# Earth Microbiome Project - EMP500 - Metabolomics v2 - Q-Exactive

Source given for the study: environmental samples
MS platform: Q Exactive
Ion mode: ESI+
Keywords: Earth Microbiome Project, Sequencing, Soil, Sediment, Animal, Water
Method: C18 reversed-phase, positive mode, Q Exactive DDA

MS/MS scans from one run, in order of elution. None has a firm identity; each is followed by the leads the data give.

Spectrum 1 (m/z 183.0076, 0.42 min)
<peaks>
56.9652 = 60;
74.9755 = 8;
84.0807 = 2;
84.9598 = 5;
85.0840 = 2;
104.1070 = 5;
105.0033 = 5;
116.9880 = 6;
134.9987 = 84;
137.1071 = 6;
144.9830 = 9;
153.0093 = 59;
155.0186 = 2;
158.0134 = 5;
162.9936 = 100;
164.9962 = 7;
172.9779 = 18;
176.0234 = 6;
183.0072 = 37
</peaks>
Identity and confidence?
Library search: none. Formula: undetermined.

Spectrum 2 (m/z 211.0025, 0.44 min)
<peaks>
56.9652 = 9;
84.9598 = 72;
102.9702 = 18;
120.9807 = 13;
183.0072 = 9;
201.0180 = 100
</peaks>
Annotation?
Reads as inorganic or metal-containing ion. Confidence 0.80.

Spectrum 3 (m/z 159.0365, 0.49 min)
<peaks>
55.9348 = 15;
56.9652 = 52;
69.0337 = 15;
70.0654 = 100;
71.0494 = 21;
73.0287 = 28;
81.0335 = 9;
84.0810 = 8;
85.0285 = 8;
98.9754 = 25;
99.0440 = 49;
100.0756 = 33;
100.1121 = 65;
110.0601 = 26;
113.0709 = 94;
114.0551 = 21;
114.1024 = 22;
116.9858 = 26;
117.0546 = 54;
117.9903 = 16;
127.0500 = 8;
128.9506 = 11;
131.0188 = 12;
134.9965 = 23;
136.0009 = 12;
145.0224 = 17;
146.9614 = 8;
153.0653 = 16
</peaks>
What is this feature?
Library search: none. Formula: undetermined. Small ions: 114.0551 C5H8NO2+, 110.0601 C6H8NO+, 99.0440 C5H7O2+, 85.0285 C4H5O2+, 81.0335 C5H5O+.

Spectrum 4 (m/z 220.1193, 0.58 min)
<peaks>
55.0547 = 3 C4H7+;
60.0811 = 2;
84.9597 = 3;
85.0648 = 65 C5H9O+;
90.0549 = 12;
113.0598 = 2;
115.0576 = 1;
116.0343 = 3;
136.0616 = 11 C5H6N5+ loss of C5H8O;
146.0594 = 1;
146.0692 = 1;
161.0630 = 32;
174.1286 = 2;
184.0971 = 3;
188.0929 = 71 C9H10N5+ loss of CH4O;
191.9892 = 2;
201.9735 = 2;
202.1061 = 3;
220.1190 = 100 C10H14N5O+ (precursor)
</peaks>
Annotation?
[M+H]+ of C10H13N5O; a weak lead is Zeatin, CC(=CCNc1nc[nH]c2ncnc1-2)CO or something close to it. A better scan would help confirm this. Confidence 0.61.
Possible structures for C10H13N5O [M+H]+ (probability): Zeatin, CC(=CCNc1nc[nH]c2ncnc1-2)CO, p=41%; 1-(6-aminopurin-9-yl)pentan-3-one, CCC(=O)CCn1cnc2c(N)ncnc21, p=16%; not listed, p=43%

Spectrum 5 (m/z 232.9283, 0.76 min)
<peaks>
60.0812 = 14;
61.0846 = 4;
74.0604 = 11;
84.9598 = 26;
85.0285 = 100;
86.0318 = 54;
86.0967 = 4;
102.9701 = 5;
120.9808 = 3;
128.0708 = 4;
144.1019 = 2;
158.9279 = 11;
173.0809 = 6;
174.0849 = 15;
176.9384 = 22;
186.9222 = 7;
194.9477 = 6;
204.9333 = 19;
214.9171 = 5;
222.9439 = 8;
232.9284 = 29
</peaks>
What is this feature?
Reads as inorganic or metal-containing ion. Confidence 0.80.

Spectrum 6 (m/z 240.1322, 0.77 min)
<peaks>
70.0657 = 4 C4H8N+;
84.9598 = 29;
98.0789 = 4;
102.9706 = 5;
130.0619 = 4;
138.0525 = 74 C5H9NNaO2+;
152.0560 = 4;
153.0633 = 100 C5H10N2NaO2+ loss of C4H9NO;
181.0585 = 29 C6H10N2NaO3+ loss of C3H9N;
216.9507 = 17;
234.9611 = 19;
240.1328 = 80 C9H19N3NaO3+ (precursor)
</peaks>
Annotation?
Ion formula probably C9H19N3NaO3+. Confidence 0.81.

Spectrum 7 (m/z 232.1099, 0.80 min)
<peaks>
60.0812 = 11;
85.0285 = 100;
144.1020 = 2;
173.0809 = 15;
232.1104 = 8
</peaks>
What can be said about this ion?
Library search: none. Formula: undetermined. Small ions: 85.0285 C4H5O2+, 60.0812 C3H10N+.

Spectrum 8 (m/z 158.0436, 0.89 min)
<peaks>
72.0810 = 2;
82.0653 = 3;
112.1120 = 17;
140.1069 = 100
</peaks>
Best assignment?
Composition C5H5N5Na+; not identified further. This ion alone may not settle the call. Much of the strong signal is not assigned to this ion.
